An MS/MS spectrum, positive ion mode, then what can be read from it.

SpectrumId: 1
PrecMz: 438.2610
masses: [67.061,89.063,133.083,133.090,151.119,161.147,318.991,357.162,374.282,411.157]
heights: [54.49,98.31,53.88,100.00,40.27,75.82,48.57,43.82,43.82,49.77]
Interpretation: Best ion formula, uncertain: C25H37NNaO4+. The call may need more than this one scan. Retention 632 s.

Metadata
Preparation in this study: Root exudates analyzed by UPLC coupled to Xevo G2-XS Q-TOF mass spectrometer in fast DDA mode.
Run type: pooled QC
Dataset: CoverCrop RootExudates LCMS/MS DDA
